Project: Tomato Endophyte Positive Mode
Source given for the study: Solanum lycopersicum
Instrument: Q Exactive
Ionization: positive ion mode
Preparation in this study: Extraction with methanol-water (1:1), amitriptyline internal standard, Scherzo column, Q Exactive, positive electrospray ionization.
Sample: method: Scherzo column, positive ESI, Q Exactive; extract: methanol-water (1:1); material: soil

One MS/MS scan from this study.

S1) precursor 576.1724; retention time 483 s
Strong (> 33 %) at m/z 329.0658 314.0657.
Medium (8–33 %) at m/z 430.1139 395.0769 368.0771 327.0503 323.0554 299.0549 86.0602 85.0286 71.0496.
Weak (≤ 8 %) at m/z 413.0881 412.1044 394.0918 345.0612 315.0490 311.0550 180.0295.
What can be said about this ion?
Tentative composition C27H30NO13+. This ion alone may not settle the call.
Annotated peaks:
- 71.0496: C4H7O+
- 85.0286: C4H5O2+
- 86.0602: C4H8NO+
- 180.0295: C8H6NO4+
- 299.0549: C16H11O6+
- 311.0550: C17H11O6+
- 314.0657: C16H12NO6+
- 315.0490: C16H11O7+
- 323.0554: C18H11O6+
- 327.0503: C17H11O7+
- 329.0658: C17H13O7+
- 345.0612: C17H13O8+
- 368.0771: C19H14NO7+
- 394.0918: C21H16NO7+ loss of C6H14O6
- 395.0769: C21H15O8+ loss of C6H15NO5
- 412.1044: C21H18NO8+ loss of C6H12O5
- 413.0881: C21H17O9+ loss of C6H13NO4
- 430.1139: C21H20NO9+ loss of C6H10O4
